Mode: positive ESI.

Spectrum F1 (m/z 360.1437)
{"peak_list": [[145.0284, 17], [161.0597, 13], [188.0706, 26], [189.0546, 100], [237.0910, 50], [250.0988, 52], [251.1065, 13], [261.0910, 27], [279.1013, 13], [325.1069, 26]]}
C19H22NO6+; most likely C19H21NO6 as [M+H]+. No structure assigned. Estimated probability 0.74. Elutes at 4.1 min.
Peaks:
- 145.0284 C9H5O2+
- 161.0597 C10H9O2+
- 188.0706 C11H10NO2+
- 189.0546 C11H9O3+
- 237.0910 C16H13O2+
- 250.0988 C17H14O2+•
- 251.1065 C17H15O2+
- 261.0910 C18H13O2+ loss of CH9NO4
- 279.1013 C18H15O3+ loss of CH7NO3
- 325.1069 C19H17O5+ loss of H2O + NH3

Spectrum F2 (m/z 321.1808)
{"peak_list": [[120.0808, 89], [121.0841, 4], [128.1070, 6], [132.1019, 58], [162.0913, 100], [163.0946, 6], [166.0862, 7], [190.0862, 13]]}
[M+H]+ of C17H24N2O4; a weak lead is CC(=O)NC(Cc1ccccc1)C(=O)NC(CC(C)C)C(=O)O or something close to it. Class: Carboxylic acids and derivatives. Estimated probability 0.53. Elutes at 4.0 min.
Candidates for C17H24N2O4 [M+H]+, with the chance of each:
- 21% CC(=O)NC(Cc1ccccc1)C(=O)NC(CC(C)C)C(=O)O
- 79% not listed
Peaks:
- 120.0808 C8H10N+
- 128.1070 C7H14NO+
- 132.1019 C6H14NO2+
- 162.0913 C10H12NO+
- 166.0862 C9H12NO2+
- 190.0862 C11H12NO2+

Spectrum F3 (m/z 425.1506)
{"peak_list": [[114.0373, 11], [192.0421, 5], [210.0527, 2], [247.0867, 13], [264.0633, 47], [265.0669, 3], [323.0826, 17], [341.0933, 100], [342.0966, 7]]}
Tentative composition C16H30N2O7PS+. This ion alone may not settle the call. Estimated probability 0.58. Elutes at 3.5 min.
Peaks:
- 114.0373 C5H8NS+
- 192.0421 C6H11NO4P+
- 247.0867 C6H20N2O4PS+
- 264.0633 C9H15NO6P+
- 323.0826 C11H20N2O5PS+
- 341.0933 C11H22N2O6PS+ loss of C5H8O

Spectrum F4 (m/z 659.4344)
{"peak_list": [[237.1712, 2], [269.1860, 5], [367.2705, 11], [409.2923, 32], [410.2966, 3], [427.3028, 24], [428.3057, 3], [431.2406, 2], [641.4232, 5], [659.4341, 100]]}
Losses from the precursor: H2O to 641.4232. Elutes at 3.9 min.

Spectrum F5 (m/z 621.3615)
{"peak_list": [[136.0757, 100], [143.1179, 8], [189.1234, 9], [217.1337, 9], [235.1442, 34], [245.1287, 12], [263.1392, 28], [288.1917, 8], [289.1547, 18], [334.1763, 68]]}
Fragments with one fitting formula: 136.0757 C8H10NO+. Elutes at 3.4 min.

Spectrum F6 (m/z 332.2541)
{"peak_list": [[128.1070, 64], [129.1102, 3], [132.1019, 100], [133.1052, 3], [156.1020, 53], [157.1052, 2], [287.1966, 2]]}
C16H34N3O4+; most likely C16H30N2O4 as [M+NH4]+. No structure assigned. Class: Carboxylic acids and derivatives. Estimated probability 0.78. Elutes at 3.6 min.
Peaks:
- 128.1070 C7H14NO+
- 132.1019 C6H14NO2+
- 156.1020 C8H14NO2+

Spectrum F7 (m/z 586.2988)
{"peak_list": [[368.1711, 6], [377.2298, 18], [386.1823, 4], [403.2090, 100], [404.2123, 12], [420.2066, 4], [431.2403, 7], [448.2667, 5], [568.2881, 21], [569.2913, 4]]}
Losses from the precursor: H2O to 568.2881. Ranked ion formulas (unconfirmed): C30H45NNaO9+ (score 0.41, explains 96%). Elutes at 3.7 min.

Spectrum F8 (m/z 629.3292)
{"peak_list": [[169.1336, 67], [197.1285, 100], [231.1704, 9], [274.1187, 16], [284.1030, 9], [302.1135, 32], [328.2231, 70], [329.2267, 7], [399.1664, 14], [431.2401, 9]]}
[M+H]+ of C31H44N6O8; a weak lead is CC(C)CC(NC(=O)C(NC(=O)C1CCCN1C(=O)C(CC(=O)O)NC(=O)C(N)Cc1c[nH]c2ccccc12)C(C)C)C(=O)O or something close to it. Class: Polypeptides. Estimated probability 0.51. Elutes at 3.9 min.
Peaks:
- 169.1336 C9H17N2O+
- 197.1285 C10H17N2O2+
- 231.1704 C11H23N2O3+
- 274.1187 C14H16N3O3+
- 284.1030 C15H14N3O3+
- 302.1135 C15H16N3O4+
- 328.2231 C16H30N3O4+
- 399.1664 C20H23N4O5+

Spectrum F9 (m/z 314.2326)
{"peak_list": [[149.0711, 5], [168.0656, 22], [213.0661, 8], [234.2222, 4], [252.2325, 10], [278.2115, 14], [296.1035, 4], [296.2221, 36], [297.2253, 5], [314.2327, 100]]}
Tentative composition C17H32NO4+. Estimated probability 0.85. Elutes at 3.4 min.
Peaks:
- 168.0656 C8H10NO3+
- 234.2222 C16H28N+ loss of CH4O4
- 252.2325 C16H30NO+ loss of CH2O3
- 278.2115 C17H28NO2+ loss of 2 H2O
- 296.2221 C17H30NO3+ loss of H2O
- 314.2327 precursor

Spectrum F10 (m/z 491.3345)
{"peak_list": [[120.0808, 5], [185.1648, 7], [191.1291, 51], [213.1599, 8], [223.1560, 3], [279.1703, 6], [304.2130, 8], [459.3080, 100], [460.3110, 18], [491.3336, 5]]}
Losses from the precursor: CH4O to 459.3080. Fragments with one fitting formula: 120.0808 C8H10N+. Elutes at 3.7 min.

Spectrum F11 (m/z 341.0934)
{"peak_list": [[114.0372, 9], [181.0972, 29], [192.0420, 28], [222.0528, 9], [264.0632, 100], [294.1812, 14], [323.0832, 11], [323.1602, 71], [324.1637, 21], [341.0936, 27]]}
Losses from the precursor: H2O to 323.0832. Elutes at 3.6 min.

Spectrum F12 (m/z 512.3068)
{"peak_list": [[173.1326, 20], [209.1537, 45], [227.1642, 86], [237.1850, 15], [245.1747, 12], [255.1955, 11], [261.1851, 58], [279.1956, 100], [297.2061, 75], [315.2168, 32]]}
Tentative composition C23H46NO11+. Estimated probability 0.83. Elutes at 3.7 min.
Peaks:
- 173.1326 C13H17+
- 209.1537 C13H21O2+
- 227.1642 C13H23O3+
- 237.1850 C15H25O2+
- 245.1747 C13H25O4+
- 255.1955 C15H27O3+
- 261.1851 C17H25O2+
- 279.1956 C17H27O3+
- 315.2168 C17H31O5+

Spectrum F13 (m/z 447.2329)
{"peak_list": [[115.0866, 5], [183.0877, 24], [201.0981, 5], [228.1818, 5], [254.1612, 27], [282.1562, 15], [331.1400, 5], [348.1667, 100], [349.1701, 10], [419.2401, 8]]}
No annotation. Elutes at 3.9 min.

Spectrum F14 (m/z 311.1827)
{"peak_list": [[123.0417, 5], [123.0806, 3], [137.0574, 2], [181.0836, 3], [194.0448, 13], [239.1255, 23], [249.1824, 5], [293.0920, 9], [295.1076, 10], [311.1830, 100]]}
Tentative composition C15H28NaO5+. Estimated probability 0.58. Elutes at 4.0 min.
Peaks:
- 123.0417 C5H8NaO2+
- 123.0806 C8H11O+
- 137.0574 C6H10NaO2+
- 181.0836 C8H14NaO3+
- 239.1255 C11H20NaO4+ loss of C4H8O
- 249.1824 C14H26NaO2+ loss of CH2O3
- 311.1830 precursor

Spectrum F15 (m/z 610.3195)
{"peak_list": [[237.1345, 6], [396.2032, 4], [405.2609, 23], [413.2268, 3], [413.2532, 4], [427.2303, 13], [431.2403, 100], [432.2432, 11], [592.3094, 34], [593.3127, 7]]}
Losses from the precursor: H2O to 592.3094. Elutes at 3.5 min.

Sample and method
Species: Streptomyces sp.
Instrument: Q Exactive
Preparation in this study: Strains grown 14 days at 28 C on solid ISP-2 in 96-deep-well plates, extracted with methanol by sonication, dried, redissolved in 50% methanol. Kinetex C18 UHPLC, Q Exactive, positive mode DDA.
Material: culture extract
Medium: ISP-2 agar
Method: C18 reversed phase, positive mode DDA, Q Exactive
Extract: methanol
Time: 14 days
Dataset: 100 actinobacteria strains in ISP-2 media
